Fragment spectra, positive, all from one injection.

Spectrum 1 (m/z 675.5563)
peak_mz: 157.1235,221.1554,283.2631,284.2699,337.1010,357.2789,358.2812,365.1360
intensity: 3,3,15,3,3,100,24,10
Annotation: C42H75O6+; most likely C42H74O6 as [M+H]+. No structure assigned. Likely class: Steroids and steroid derivatives. tR 8.8 min.
Ranked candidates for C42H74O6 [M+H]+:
- CCCCCCC(O)CCCCCCCCCCC(=O)OC1CCC2(C)C(CCC3C2CC(O)C2(C)C(C(C)CCC(=O)O)CCC32)C1 (in silico), p=0.08
- CCCCCCC(O)CCCCCCCCCCC(=O)OC1CCC2(C)C(C1)CC(O)C1C2CCC2(C)C(C(C)CCC(=O)O)CCC12 (in silico), p=0.06
- other, p=0.86
Peaks:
- m/z 283.2631 C18H35O2+
- m/z 357.2789 C24H37O2+

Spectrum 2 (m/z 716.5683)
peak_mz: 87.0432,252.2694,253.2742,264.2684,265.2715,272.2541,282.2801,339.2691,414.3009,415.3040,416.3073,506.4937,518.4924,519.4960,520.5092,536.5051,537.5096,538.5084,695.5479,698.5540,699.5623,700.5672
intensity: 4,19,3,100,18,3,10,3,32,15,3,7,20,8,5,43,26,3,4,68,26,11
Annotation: C40H78NO9+; most likely C40H77NO9 as [M+H]+. No structure assigned. tR 8.8 min.

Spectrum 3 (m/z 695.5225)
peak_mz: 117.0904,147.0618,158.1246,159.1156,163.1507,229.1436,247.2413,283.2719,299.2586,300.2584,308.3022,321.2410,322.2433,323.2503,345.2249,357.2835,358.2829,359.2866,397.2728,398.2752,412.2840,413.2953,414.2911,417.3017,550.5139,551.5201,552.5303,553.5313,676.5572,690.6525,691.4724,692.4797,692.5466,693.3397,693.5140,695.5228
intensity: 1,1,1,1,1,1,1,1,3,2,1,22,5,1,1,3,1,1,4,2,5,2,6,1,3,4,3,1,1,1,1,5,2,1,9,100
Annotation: Tentative composition C42H72NaO6+. Another ion of the same compound would help confirm this. tR 8.8 min.

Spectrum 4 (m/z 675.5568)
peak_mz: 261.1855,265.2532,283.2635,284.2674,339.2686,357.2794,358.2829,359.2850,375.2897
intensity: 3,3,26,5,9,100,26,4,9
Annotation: C42H75O6+; most likely C42H74O6 as [M+H]+. No structure assigned. Likely class: Steroids and steroid derivatives. tR 8.9 min.
Ranked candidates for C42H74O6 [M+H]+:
- CCCCCCC(O)CCCCCCCCCCC(=O)OC1CCC2(C)C(CCC3C2CC(O)C2(C)C(C(C)CCC(=O)O)CCC32)C1 (in silico), p=0.08
- CCCCCCC(O)CCCCCCCCCCC(=O)OC1CCC2(C)C(C1)CC(O)C1C2CCC2(C)C(C(C)CCC(=O)O)CCC12 (in silico), p=0.06
- other, p=0.86
Peaks:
- m/z 283.2635 C18H35O2+
- m/z 339.2686 C24H35O+
- m/z 357.2794 C24H37O2+
- m/z 375.2897 C24H39O3+

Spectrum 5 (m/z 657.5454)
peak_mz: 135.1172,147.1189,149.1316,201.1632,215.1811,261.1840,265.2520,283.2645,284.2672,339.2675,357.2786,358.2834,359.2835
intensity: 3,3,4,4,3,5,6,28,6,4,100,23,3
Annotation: C42H73O5+; most likely C42H72O5 as [M+H]+. No structure assigned. Likely class: Steroids and steroid derivatives. tR 8.7 min.
Ranked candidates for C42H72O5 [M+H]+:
- CCCCCCCCC=CCCCCCCCC(=O)OC1CCC2(C)C(CCC3C2CC(O)C2(C)C(C(C)CCC(=O)O)CCC32)C1, p=0.30
- CCCCCCCCC=CCCCCCCCC(=O)OC1CCC2(C)C(C1)CC(O)C1C2CCC2(C)C(C(C)CCC(=O)O)CCC12 (in silico), p=0.07
- other, p=0.63
Peaks:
- m/z 201.1632 C15H21+
- m/z 265.2520 C18H33O+
- m/z 357.2786 C24H37O2+

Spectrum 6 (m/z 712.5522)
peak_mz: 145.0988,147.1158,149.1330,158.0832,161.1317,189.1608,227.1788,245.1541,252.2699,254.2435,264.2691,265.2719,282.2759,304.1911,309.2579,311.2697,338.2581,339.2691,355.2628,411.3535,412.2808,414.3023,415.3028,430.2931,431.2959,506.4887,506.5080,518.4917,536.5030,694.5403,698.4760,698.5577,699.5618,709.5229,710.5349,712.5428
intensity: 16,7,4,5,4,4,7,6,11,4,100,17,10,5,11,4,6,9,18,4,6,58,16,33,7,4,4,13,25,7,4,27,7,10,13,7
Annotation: The ion is C44H74NO6+. A better scan would help confirm this. tR 8.8 min.

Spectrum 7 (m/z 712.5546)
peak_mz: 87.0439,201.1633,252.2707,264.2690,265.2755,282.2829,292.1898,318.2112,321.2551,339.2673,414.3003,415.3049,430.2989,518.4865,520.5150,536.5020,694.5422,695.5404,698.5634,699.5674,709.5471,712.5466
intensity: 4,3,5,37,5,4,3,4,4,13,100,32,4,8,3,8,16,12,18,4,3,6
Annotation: Tentative composition C44H74NO6+. A better scan would help confirm this. tR 8.8 min.
Ranked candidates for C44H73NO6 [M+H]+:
- CCCCCC=CCC=CCCCCCCCC(=O)OC1CCC2(C)C(CCC3C2CC(O)C2(C)C(C(C)CCC(=O)NCC(=O)O)CCC32)C1, p=0.24
- other, p=0.76
Peaks:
- m/z 87.0439 C4H7O2+
- m/z 264.2690 C18H34N+
- m/z 414.3003 C26H40NO3+
- m/z 694.5422 C44H72NO5+ (H2O lost)

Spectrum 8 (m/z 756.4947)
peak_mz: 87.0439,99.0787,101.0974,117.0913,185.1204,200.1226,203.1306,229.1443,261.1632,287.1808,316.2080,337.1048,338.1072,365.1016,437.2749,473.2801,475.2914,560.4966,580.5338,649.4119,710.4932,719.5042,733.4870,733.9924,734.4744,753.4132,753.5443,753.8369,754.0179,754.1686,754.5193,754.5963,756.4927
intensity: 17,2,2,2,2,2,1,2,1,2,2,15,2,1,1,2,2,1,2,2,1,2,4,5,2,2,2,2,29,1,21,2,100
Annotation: Low-mass fragments fit 117.0913 C6H13O2+, 87.0439 C4H7O2+. No formula scored well. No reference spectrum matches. tR 8.7 min.

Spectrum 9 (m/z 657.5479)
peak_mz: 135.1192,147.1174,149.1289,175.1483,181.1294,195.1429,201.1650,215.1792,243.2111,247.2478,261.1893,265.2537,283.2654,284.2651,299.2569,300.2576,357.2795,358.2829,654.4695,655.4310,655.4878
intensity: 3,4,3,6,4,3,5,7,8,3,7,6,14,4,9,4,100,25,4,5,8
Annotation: C42H73O5+; most likely C42H72O5 as [M+H]+. No structure assigned. Likely class: Steroids and steroid derivatives. A better scan would help confirm this. tR 8.7 min.
Ranked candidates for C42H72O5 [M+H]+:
- CCCCCCCCC=CCCCCCCCC(=O)OC1CCC2(C)C(CCC3C2CC(O)C2(C)C(C(C)CCC(=O)O)CCC32)C1, p=0.20
- CCCCCCCCC=CCCCCCCCC(=O)OC1CCC2(C)C(C1)CC(O)C1C2CCC2(C)C(C(C)CCC(=O)O)CCC12 (in silico), p=0.06
- CCCCCCCCC=CCCCCCCCC(=O)OC1CC2CC(O)CCC2(C)C2CCC3(C)C(C(C)CCC(=O)O)CCC3C12, p=0.03
- other, p=0.71
Peaks:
- m/z 175.1483 C13H19+
- m/z 215.1792 C16H23+
- m/z 243.2111 C18H27+
- m/z 265.2537 C18H33O+
- m/z 357.2795 C24H37O2+

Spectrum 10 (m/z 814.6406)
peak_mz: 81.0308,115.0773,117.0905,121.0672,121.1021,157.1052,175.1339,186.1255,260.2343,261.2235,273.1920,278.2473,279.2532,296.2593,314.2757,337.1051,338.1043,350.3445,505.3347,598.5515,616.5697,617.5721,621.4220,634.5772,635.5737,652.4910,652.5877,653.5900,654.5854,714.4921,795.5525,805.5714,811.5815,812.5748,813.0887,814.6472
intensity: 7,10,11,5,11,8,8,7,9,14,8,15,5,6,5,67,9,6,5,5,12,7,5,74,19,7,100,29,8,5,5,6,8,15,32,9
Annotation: Likely the lipid HexCer 40:2;O4 (C46H87NO10, [M+H]+). tR 8.8 min.
Peaks:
- m/z 117.0905 C6H13O2+
- m/z 121.1021 C9H13+
- m/z 175.1339 C9H19O3+
- m/z 278.2473 C18H32NO+
- m/z 296.2593 C18H34NO2+
- m/z 617.5721 C37H77O6+
- m/z 634.5772 C40H76NO4+
- m/z 652.5877 C40H78NO5+
- m/z 814.6472 C46H88NO10+ precursor

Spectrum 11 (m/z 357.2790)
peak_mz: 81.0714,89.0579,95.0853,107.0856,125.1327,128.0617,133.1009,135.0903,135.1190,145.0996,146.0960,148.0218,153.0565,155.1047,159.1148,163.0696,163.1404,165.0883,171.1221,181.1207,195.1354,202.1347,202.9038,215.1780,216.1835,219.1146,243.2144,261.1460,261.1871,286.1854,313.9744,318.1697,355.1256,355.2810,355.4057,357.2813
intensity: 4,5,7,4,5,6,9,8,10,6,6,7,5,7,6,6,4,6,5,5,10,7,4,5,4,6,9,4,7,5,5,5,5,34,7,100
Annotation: Tentative composition C24H37O2+. Possibly formed in the source. tR 8.7 min.

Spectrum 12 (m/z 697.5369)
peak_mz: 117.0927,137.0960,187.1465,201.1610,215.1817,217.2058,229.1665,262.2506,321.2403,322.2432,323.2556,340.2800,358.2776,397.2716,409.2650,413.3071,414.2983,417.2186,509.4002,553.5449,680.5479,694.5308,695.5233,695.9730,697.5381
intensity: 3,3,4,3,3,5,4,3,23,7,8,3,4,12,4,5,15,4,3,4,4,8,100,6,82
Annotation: Tentative composition C42H74NaO6+. tR 8.8 min.

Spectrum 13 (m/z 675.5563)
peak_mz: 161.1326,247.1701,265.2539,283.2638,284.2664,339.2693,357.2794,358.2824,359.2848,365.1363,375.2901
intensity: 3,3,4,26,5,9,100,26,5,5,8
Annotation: C42H75O6+; most likely C42H74O6 as [M+H]+. No structure assigned. Likely class: Steroids and steroid derivatives. tR 8.9 min.
Ranked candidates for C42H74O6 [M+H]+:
- CCCCCCC(O)CCCCCCCCCCC(=O)OC1CCC2(C)C(CCC3C2CC(O)C2(C)C(C(C)CCC(=O)O)CCC32)C1 (in silico), p=0.08
- CCCCCCC(O)CCCCCCCCCCC(=O)OC1CCC2(C)C(C1)CC(O)C1C2CCC2(C)C(C(C)CCC(=O)O)CCC12 (in silico), p=0.06
- other, p=0.86
Peaks:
- m/z 283.2638 C18H35O2+
- m/z 339.2693 C24H35O+
- m/z 357.2794 C24H37O2+
- m/z 375.2901 C24H39O3+

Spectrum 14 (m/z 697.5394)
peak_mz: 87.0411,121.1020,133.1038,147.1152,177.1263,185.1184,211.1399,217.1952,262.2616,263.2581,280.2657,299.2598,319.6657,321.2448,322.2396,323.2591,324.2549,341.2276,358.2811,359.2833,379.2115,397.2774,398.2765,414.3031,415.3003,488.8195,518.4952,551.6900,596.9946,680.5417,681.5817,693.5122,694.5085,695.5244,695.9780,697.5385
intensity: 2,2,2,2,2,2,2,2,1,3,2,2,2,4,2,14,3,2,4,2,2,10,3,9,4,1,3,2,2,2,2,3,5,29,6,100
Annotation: Tentative composition C42H74NaO6+. Another ion of the same compound would help confirm this. tR 8.8 min.

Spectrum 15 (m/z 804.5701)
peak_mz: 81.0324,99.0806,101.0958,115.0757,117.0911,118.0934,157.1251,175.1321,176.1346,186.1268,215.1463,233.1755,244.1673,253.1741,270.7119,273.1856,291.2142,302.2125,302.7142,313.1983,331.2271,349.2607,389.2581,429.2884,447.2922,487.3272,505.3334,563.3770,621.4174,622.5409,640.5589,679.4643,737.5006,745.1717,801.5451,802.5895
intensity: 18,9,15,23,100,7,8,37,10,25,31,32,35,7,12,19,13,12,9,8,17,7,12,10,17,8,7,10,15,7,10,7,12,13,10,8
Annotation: Low-mass fragments fit 117.0911 C6H13O2+, 115.0757 C6H11O2+, 101.0958 C6H13O+, 99.0806 C6H11O+. No formula scored well. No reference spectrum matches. tR 8.7 min.

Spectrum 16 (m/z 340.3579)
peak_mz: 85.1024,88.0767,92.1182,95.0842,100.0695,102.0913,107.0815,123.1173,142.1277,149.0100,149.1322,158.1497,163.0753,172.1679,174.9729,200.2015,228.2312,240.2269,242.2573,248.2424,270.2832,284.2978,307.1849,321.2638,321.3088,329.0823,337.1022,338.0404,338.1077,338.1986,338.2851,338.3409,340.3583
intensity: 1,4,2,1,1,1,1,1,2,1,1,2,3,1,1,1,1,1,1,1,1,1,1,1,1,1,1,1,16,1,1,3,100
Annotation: Low-mass fragments fit 123.1173 C9H15+, 107.0815 C3H11N2O2+, 102.0913 C5H12NO+. No formula scored well. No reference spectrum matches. tR 8.9 min.

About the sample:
Organism or sample type: Homo sapiens
Mass spectrometer: maXis
Material: feces
Study: Danone fermentation study
